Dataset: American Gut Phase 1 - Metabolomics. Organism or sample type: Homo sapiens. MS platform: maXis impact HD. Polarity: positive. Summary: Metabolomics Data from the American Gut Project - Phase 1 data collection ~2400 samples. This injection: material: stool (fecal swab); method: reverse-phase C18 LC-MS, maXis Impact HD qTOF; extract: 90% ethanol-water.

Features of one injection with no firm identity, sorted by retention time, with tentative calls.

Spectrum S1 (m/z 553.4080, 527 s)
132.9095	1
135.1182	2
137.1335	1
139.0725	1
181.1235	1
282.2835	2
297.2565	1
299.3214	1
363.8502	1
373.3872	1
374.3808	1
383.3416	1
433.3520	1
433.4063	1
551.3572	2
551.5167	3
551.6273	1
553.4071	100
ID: Best ion formula, uncertain: C30H58NaO7+. This scan alone may not settle the call.

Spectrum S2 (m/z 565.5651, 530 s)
111.1225	6
117.0543	11
123.1148	6
200.1839	7
271.1528	7
281.2980	21
282.2806	89 <C18H36NO+>
283.2861	24
299.3102	8
309.3223	10
310.3120	100 <C20H40NO+>
311.3084	21
327.3373	19 <C20H43N2O+>
328.3152	7
458.2784	6
562.3258	10
563.3682	19
565.5635	56 <precursor>
ID: Tentatively N-[2-(hexadecanoylamino)ethyl]octadecanamide, CCCCCCCCCCCCCCCCCC(=O)NCCNC(=O)CCCCCCCCCCCCCCC or a related isomer (C36H72N2O2, [M+H]+). This scan alone may not settle the call. Confidence 0.69.
Candidates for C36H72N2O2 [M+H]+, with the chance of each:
  N-[2-(hexadecanoylamino)ethyl]octadecanamide, CCCCCCCCCCCCCCCCCC(=O)NCCNC(=O)CCCCCCCCCCCCCCC 0.69
  not listed 0.31

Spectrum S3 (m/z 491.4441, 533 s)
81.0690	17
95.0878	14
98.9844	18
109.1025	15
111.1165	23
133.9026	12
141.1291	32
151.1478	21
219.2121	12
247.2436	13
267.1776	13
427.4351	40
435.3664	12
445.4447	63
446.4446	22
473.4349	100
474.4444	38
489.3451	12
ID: Best ion formula, uncertain: C32H59O3+.

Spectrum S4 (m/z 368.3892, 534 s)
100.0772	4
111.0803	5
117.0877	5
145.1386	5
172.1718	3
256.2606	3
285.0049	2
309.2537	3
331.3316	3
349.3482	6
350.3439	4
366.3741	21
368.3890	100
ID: Best ion formula, uncertain: C24H50NO+.

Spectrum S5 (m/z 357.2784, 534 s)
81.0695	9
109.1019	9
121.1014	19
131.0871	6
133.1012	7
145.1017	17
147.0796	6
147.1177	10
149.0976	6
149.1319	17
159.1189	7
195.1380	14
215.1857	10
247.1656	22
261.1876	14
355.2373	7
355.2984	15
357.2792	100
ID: Ion formula C24H37O2+; adduct and structure open.

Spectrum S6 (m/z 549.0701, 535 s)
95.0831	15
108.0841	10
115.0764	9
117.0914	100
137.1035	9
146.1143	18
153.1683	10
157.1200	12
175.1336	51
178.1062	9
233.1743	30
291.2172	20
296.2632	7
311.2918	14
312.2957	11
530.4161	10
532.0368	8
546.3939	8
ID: Low-mass fragments fit 117.0914 C6H13O2+. No formula scored well. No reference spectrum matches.

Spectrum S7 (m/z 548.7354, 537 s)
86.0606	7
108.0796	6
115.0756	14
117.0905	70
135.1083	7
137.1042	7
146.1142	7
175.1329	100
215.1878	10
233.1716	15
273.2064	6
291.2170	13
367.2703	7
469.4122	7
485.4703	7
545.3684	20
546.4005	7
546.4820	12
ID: Low-mass fragments fit 115.0756 C6H11O2+, 86.0606 C4H8NO+. No formula scored well. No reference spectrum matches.

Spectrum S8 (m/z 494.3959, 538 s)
88.9288	8
89.0607	6
97.0642	6 <C6H9O+>
98.9838	100 <H4O4P+>
142.0729	6
177.1235	6
221.1479	6
242.1574	7
262.2557	6
267.1721	8 <C12H28O4P+>
318.7328	7
329.3079	7
435.3684	17
437.2676	6
445.4566	8
457.3416	7
478.4769	6
492.4019	6
ID: Best ion formula, uncertain: C26H57NO5P+. Confidence 0.79.

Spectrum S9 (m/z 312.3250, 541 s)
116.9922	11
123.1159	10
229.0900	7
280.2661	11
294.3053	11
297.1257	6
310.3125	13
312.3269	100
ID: Best ion formula, uncertain: C20H42NO+. This scan alone may not settle the call.

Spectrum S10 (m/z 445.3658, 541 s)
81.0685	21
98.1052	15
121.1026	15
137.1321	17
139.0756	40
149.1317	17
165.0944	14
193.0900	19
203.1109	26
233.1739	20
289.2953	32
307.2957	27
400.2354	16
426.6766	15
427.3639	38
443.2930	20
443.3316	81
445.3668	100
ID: Ion formula C29H49O3+; adduct and structure open. This scan alone may not settle the call.

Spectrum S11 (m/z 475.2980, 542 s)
85.1041	8
98.9842	100 <H4O4P+>
116.9962	8
145.1030	4
251.0450	20
252.0506	5
267.1698	20
307.1138	8
363.1813	6
419.2369	8 <C24H36O4P+>
435.3178	8
435.3529	10
436.3622	5
472.3406	5
473.3212	4
473.3813	4
473.4142	4
475.2969	4 <precursor>
ID: Best ion formula, uncertain: C28H44O4P+. This scan alone may not settle the call. Confidence 0.73.

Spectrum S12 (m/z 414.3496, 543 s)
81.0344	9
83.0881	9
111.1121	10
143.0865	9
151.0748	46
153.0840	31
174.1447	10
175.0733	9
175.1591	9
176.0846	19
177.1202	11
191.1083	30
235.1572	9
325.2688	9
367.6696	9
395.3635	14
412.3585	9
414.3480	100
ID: Low-mass fragments fit 81.0344 C5H5O+. No formula scored well. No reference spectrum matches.

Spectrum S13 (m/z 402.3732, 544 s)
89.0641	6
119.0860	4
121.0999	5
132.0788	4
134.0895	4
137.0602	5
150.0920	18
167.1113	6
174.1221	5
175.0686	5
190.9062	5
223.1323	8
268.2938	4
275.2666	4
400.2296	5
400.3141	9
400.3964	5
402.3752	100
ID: Best ion formula, uncertain: C27H48NO+. This scan alone may not settle the call.

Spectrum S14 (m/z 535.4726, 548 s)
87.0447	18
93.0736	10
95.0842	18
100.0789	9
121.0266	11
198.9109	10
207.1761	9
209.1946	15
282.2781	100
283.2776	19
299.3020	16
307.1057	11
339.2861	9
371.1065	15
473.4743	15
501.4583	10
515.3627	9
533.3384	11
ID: Best ion formula, uncertain: C34H63O4+. This scan alone may not settle the call. Some main peaks are unassigned, so the spectrum may be mixed.

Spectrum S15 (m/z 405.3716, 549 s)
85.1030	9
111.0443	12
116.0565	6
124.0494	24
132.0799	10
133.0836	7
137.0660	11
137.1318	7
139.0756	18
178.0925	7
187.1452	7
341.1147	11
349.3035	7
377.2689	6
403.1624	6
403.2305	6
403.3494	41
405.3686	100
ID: Low-mass fragments fit 137.1318 C10H17+, 132.0799 C9H10N+, 111.0443 C6H7O2+. No formula scored well. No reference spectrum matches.

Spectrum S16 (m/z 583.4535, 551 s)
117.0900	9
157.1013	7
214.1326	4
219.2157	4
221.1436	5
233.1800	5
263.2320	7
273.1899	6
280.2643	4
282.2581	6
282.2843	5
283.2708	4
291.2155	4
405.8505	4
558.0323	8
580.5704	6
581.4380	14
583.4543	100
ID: Low-mass fragments fit 157.1013 C12H13+. No formula scored well. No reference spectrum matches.

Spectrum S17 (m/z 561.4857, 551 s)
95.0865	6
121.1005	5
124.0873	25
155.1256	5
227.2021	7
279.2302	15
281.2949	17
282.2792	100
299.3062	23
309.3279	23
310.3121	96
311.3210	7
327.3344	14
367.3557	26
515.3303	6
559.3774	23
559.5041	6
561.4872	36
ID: Best ion formula, uncertain: C36H65O4+. This scan alone may not settle the call. Some main peaks are unassigned, so the spectrum may be mixed.

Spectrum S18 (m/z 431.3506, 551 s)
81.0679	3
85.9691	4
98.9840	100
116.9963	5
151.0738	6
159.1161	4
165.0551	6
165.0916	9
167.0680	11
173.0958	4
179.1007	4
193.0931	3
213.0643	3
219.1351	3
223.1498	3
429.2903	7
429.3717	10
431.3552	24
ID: Best ion formula, uncertain: C28H47O3+. This scan alone may not settle the call. Some main peaks are unassigned, so the spectrum may be mixed.

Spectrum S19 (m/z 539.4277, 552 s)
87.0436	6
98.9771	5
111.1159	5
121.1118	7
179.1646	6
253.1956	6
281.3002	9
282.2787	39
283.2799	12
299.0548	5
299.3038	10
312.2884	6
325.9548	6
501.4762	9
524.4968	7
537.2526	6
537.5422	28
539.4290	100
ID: Low-mass fragments fit 111.1159 C8H15+, 87.0436 C4H7O2+. No formula scored well. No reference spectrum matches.

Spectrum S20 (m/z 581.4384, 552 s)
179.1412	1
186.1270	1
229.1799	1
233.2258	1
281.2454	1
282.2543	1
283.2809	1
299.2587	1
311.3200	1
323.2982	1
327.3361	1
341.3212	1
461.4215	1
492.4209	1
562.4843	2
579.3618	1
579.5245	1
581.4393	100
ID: Best ion formula, uncertain: C32H62NaO7+. This ion alone may not settle the call.

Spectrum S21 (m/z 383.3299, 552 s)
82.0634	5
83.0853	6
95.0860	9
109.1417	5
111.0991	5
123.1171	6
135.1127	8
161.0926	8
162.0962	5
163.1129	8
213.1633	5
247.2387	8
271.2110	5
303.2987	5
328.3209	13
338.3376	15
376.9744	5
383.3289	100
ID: Ion formula C27H43O+; adduct and structure open. This scan alone may not settle the call.

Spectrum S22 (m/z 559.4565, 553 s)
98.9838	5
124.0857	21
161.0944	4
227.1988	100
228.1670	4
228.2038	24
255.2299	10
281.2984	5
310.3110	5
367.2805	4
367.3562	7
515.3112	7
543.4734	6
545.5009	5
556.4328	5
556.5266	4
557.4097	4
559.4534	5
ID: Best ion formula, uncertain: C32H63O7+.

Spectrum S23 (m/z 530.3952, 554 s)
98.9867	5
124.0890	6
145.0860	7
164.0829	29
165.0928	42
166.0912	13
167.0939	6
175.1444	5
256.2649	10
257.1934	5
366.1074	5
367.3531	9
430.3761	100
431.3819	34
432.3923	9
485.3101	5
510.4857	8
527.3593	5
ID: Best ion formula, uncertain: C34H53NNaO2+. This ion alone may not settle the call.

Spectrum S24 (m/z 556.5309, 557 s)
87.0439	28 <C4H7O2+>
97.1015	8 <C7H13+>
124.0874	31
217.1956	9 <C16H25+>
227.2017	7 <C14H27O2+>
240.2725	13
252.2680	7 <C17H34N+>
253.2144	15
263.2370	6 <C18H31O+>
270.2785	17 <C17H36NO+>
285.3046	6
520.5158	7
538.5191	29 <C34H68NO3+>
539.2762	6
539.5278	13
554.3705	6
554.4292	19
556.5287	100 <precursor>
ID: Best ion formula, uncertain: C34H70NO4+. Confidence 0.83.

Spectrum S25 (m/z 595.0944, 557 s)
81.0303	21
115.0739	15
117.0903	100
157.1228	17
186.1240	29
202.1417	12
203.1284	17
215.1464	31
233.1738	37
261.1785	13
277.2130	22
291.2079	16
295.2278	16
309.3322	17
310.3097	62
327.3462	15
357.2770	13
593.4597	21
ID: Low-mass fragments fit 157.1228 C9H17O2+. No formula scored well. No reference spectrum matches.
